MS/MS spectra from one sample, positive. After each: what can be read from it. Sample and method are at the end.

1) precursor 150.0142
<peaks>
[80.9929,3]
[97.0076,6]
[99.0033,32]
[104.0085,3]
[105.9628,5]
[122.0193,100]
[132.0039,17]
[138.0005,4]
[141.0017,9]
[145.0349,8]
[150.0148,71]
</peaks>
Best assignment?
Precursor loses H2O to 132.0039, CO to 122.0193. tR 0.2 min.

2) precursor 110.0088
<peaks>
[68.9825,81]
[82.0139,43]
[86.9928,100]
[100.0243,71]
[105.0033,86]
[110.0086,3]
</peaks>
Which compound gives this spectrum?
Reads as magnesium adduct ion (MgC3H4NO2+). tR 0.2 min.

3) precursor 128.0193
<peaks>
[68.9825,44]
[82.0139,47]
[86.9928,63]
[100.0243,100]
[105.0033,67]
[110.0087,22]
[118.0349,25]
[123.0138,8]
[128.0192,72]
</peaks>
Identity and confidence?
Reads as magnesium adduct ion (MgC3H6NO3+). tR 0.2 min.

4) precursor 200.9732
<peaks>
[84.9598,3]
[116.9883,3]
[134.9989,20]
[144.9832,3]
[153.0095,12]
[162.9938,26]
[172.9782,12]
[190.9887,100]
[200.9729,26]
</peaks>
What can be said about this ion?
Reads as calcium adduct ion (CaC8H3NO3+). tR 0.2 min.

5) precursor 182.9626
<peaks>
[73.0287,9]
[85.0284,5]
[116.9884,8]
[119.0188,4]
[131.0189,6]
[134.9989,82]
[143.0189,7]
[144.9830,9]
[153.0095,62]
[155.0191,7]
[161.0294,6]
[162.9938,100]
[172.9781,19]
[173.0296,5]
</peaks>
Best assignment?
Unknown. tR 0.3 min.

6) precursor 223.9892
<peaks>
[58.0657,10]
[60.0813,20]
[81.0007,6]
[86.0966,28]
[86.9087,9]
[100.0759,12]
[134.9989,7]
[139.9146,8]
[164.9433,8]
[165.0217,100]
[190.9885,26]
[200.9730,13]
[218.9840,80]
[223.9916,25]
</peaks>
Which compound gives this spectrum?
No annotation. tR 0.3 min.

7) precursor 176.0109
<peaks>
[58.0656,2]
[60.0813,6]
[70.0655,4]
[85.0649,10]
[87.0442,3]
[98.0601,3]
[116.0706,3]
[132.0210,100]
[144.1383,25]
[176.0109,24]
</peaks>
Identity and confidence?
Likely formula C7H7NO2 ([M+K]+, ion C7H7KNO2+). Another ion of the same compound would help confirm this. tR 0.3 min.
Annotated peaks: 176.0109 = C7H7KNO2+ precursor; 132.0210 = C6H7KN+ (loss of CO2)

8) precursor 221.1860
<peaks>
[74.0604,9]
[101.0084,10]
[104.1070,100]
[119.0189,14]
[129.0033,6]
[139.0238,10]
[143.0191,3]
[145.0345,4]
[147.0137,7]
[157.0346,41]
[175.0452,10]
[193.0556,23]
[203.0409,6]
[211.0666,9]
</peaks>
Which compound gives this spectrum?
Best ion formula, uncertain: C10H25N2O3+. Another ion of the same compound would help confirm this. tR 0.3 min.
Annotated peaks: 104.1070 = C5H14NO+; 74.0604 = C3H8NO+

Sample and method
Source given for the study: environmental samples
Mass spectrometer: Q Exactive
Preparation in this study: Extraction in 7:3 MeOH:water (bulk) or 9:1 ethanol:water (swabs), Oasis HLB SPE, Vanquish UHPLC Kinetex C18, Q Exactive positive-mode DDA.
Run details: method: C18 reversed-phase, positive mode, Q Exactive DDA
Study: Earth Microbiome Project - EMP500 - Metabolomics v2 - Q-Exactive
